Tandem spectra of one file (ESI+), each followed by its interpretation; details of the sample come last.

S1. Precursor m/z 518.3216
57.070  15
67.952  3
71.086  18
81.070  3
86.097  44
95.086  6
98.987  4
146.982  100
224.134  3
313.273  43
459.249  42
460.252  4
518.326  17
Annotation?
Likely the lipid LPC 16:0 (C24H50NO7P, [M+Na]+). (p = 0.71). Eluted at 366 s.
Annotated peaks: 518.326 C24H50NNaO7P+ precursor | 459.249 C21H41NaO7P+ | 146.982 C2H5NaO4P+ | 95.086 C7H11+ | 86.097 C5H12N+ | 71.086 C5H11+ | 57.070 C4H9+

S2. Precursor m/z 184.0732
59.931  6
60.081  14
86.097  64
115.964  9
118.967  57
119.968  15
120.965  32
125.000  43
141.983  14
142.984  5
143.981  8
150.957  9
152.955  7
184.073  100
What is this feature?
Phosphocholine, C[N+](C)(C)CCOP(=O)([O-])O; C5H15NO4P, [M]+. No standard was run. Eluted at 365 s.

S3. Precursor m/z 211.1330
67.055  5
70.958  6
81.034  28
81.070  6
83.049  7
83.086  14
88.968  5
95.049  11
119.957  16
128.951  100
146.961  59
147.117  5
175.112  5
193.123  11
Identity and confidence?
Ion C12H19O3+, likely [M+H]+ of C12H18O3; structure open. Much of the strong signal is not assigned to this ion. Eluted at 349 s.

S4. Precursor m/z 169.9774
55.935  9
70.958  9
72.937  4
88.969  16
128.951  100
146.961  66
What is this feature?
Reads as inorganic or metal-containing ion. (p = 0.80). Eluted at 363 s.

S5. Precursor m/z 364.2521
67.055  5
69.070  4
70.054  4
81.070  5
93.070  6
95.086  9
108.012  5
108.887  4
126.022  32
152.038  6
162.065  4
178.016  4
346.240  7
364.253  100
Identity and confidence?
[M+H]+ of C18H37NO4S; a weak lead is Tau-C16:0, CCCCCCCCCCCCCCCC(=O)NCCS(=O)(=O)O or something close to it. (p = 0.57). Eluted at 366 s.
Annotated peaks: 364.253 C18H38NO4S+ precursor | 346.240 C18H36NO3S+ | 152.038 C4H10NO3S+ | 126.022 C2H8NO3S+ | 108.012 C2H6NO2S+ | 95.086 C7H11+ | 93.070 C7H9+ | 81.070 C6H9+ | 69.070 C5H9+ | 67.055 C5H7+

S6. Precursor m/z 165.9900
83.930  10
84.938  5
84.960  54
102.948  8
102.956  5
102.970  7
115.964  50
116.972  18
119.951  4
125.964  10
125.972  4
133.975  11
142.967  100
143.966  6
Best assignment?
Reads as inorganic or metal-containing ion. (p = 0.80). Eluted at 355 s.

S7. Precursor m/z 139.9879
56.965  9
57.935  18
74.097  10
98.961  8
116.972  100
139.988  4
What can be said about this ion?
Reads as inorganic or metal-containing ion. A better scan would help confirm this. (p = 0.78). Eluted at 369 s.

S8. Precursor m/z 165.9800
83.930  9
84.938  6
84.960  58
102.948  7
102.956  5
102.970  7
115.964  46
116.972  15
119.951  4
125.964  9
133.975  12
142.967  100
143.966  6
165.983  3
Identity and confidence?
Reads as inorganic or metal-containing ion. (p = 0.80). Eluted at 352 s.

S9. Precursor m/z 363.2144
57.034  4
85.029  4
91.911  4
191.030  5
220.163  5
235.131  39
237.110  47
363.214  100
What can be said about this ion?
Tentative composition C19H32NaO5+. (p = 0.72). Eluted at 360 s.
Annotated peaks: 363.214 C19H32NaO5+ precursor | 237.110 C11H18NaO4+ | 235.131 C12H20NaO3+ | 85.029 C4H5O2+ | 57.034 C3H5O+

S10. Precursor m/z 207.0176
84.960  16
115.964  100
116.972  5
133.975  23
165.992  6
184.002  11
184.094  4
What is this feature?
Reads as inorganic or metal-containing ion. (p = 0.80). Eluted at 362 s.

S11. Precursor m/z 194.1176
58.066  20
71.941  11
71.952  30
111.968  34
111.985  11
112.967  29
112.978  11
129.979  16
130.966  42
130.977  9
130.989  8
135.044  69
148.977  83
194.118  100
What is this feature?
Composition C11H16NO2+; not identified further. Much of the strong signal is not assigned to this ion. Eluted at 358 s.

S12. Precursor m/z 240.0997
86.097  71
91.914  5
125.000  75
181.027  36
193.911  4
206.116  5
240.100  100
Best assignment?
[M]+ of C8H19NO5P; a weak lead is C[N+](C)(C)CCOP(=O)(O)OCCC=O or something close to it. Class: Organic phosphoric acids and derivatives. (p = 0.50). Eluted at 365 s.
Annotated peaks: 240.100 C8H19NO5P+ precursor | 181.027 C5H10O5P+ | 125.000 C2H6O4P+ | 86.097 C5H12N+
Chance of each structure: Glycero-3-phosphocholine, C[N+](C)(C)CCOP(=O)([O-])OCC(O)CO as [M+H-H2O]+ 0.30 | C[N+](C)(C)CCOP(=O)(O)OCCC=O as [M]+ 0.21 | C[N+](C)(C)CCOP(=O)([O-])OCC1CO1 as [M+H]+ 0.06 | 2-oxopropyl 2-(trimethylazaniumyl)ethyl phosphate, CC(=O)COP(=O)([O-])OCC[N+](C)(C)C as [M]+ 0.06 | something else 0.37

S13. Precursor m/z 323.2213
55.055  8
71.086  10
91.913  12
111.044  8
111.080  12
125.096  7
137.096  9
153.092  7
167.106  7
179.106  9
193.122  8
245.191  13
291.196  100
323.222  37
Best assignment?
Tentatively the lipid FA 18:4;O2 methyl ester (C19H30O4, [M+H]+). (p = 0.57). Eluted at 360 s.
Annotated peaks: 323.222 C19H31O4+ precursor | 291.196 C18H27O3+ | 245.191 C17H25O+ | 193.122 C12H17O2+ | 179.106 C11H15O2+ | 153.092 C9H13O2+ | 137.096 C9H13O+ | 125.096 C8H13O+ | 111.080 C7H11O+ | 111.044 C6H7O2+ | 71.086 C5H11+ | 55.055 C4H7+

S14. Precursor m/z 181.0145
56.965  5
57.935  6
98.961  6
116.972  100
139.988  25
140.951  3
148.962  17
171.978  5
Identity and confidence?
Reads as inorganic or metal-containing ion. (p = 0.80). Eluted at 350 s.

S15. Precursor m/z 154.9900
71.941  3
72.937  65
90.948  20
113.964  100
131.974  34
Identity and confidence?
Reads as inorganic or metal-containing ion. (p = 0.80). Eluted at 357 s.

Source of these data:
Source: Mus musculus
Acquired on: Q Exactive
Study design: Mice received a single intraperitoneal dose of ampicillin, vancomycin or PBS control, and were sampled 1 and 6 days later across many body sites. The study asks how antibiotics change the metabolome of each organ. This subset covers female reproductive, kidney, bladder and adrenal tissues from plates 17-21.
Sample: method: C18 reverse phase, positive ESI, Q Exactive; material: ovary; sex: female; extract: methanol-water (1:1)
Project: ABX 3D Mouse Plates 17-21
